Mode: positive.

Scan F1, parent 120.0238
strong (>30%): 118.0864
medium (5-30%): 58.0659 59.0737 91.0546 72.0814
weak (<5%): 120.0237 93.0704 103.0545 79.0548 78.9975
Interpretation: Formula: undetermined. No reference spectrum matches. Eluted at 1.5 min.

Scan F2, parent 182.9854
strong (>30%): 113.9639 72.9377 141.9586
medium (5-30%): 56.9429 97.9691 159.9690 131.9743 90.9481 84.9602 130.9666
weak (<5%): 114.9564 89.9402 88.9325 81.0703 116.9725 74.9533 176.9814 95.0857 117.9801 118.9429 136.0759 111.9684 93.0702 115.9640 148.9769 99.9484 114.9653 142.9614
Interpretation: Likely inorganic or metal-containing ion. Eluted at 1.5 min.

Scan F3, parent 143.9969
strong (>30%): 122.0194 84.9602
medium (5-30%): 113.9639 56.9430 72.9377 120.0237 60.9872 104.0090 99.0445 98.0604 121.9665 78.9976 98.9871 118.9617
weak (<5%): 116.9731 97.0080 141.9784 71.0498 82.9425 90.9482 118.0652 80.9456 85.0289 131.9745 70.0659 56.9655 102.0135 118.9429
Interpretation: Likely inorganic or metal-containing ion. This scan alone may not settle the call. Eluted at 1.5 min.

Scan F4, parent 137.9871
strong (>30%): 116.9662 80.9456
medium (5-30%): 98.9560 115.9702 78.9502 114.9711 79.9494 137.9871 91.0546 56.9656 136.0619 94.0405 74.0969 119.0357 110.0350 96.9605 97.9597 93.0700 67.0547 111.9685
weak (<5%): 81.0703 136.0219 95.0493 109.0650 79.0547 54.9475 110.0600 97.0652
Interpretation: Likely inorganic or metal-containing ion. This scan alone may not settle the call. Eluted at 1.5 min.

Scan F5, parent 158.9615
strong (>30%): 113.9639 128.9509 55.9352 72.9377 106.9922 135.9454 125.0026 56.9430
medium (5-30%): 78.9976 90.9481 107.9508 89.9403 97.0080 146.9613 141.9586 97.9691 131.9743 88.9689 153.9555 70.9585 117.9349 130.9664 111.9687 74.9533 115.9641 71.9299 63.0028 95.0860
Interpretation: Likely inorganic or metal-containing ion. Eluted at 1.5 min.

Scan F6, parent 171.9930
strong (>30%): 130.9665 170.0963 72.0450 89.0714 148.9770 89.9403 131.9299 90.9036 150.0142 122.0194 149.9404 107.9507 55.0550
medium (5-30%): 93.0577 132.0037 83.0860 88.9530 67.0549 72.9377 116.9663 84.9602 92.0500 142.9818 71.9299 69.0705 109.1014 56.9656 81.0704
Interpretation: Likely inorganic or metal-containing ion. This scan alone may not settle the call. Eluted at 1.5 min.

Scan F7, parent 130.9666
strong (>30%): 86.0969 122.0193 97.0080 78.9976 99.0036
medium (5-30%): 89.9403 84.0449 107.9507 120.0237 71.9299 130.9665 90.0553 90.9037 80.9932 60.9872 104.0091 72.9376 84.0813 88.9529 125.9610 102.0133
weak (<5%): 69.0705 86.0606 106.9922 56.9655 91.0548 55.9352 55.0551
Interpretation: Formula: undetermined. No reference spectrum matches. Eluted at 1.5 min.

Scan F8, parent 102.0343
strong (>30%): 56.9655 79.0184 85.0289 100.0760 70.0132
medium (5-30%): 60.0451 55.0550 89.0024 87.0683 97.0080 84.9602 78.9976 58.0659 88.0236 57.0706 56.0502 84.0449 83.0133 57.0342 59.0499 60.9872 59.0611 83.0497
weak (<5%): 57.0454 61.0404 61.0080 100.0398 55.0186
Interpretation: Formula: undetermined. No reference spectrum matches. Eluted at 1.5 min.

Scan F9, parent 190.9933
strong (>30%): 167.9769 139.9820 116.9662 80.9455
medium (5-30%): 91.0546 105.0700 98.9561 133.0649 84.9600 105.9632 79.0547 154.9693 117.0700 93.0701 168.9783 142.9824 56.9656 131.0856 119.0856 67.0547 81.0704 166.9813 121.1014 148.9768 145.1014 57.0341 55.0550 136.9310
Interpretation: Likely inorganic or metal-containing ion. Eluted at 1.5 min.

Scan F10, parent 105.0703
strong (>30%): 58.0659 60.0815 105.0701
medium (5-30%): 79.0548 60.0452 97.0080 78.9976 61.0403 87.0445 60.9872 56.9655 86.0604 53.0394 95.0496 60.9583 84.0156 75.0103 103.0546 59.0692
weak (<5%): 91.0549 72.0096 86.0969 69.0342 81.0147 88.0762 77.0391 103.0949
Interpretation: Tentative composition C8H9+. Possibly formed in the source. Eluted at 1.5 min.

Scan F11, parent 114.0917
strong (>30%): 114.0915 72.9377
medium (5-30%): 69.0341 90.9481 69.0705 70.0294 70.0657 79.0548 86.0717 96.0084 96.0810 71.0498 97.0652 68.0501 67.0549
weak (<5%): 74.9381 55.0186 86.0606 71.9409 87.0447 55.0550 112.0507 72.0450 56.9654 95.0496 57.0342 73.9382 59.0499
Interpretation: Neutral losses: H2O + NH3 to 79.0548, CH3NO to 69.0705, C2H7N to 69.0341. C6H12NO+; most likely C6H11NO as [M+H]+. No structure assigned. Eluted at 1.5 min.

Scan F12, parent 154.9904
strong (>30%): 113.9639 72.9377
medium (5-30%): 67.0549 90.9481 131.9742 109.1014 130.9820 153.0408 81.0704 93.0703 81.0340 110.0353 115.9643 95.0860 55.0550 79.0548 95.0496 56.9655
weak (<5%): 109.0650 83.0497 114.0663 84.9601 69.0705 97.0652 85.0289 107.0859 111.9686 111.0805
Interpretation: Reads as iron adduct ion (FeC4H7N2O+). Eluted at 1.6 min.

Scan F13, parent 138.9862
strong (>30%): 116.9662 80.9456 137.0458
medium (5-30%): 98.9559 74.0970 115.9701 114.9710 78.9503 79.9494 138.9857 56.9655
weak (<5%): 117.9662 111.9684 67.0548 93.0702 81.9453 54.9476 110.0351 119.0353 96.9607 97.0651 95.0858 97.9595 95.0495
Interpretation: Likely inorganic or metal-containing ion. Eluted at 1.6 min.

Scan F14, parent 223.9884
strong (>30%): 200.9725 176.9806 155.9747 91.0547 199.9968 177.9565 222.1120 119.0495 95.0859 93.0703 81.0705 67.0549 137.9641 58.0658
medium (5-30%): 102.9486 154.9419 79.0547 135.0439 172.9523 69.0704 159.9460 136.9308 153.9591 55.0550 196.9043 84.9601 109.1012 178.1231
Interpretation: Likely inorganic or metal-containing ion. This scan alone may not settle the call. Eluted at 1.6 min.

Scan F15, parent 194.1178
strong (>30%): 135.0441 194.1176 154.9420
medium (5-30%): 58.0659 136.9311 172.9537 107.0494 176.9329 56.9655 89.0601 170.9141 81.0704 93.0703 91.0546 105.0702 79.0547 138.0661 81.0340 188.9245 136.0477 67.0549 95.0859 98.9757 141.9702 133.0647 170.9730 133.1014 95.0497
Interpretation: Neutral losses: C3H9N to 135.0441. C11H16NO2+; most likely C11H15NO2 as [M+H]+. No structure assigned. Eluted at 1.6 min.

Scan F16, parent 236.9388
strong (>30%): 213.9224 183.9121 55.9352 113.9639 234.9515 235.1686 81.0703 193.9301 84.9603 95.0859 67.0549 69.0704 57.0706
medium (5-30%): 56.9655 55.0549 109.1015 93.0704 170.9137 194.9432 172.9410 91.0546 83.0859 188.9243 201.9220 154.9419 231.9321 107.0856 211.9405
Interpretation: Likely inorganic or metal-containing ion. This scan alone may not settle the call. Eluted at 1.6 min.

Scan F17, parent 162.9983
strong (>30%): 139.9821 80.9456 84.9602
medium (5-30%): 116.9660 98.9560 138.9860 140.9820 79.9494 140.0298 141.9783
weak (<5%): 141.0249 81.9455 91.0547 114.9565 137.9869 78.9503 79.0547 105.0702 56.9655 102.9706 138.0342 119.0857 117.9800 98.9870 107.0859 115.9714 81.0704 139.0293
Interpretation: Likely inorganic or metal-containing ion. Eluted at 1.6 min.

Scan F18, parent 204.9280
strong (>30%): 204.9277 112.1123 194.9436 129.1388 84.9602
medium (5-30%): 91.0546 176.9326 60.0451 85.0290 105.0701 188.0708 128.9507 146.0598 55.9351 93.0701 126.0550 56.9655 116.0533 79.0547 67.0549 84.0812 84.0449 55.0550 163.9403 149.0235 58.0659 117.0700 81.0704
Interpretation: Formula: undetermined. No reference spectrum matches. Eluted at 1.6 min.

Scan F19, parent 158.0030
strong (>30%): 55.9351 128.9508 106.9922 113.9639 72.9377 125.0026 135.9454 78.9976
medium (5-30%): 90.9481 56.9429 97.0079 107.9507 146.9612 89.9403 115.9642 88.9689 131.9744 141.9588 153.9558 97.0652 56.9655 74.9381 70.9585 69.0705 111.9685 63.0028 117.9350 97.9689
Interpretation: Likely inorganic or metal-containing ion. Eluted at 1.6 min.

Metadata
Mass spectrometer: Q Exactive
Method: C8 column, positive mode, Q Exactive
Run type: pooled QC
Dataset: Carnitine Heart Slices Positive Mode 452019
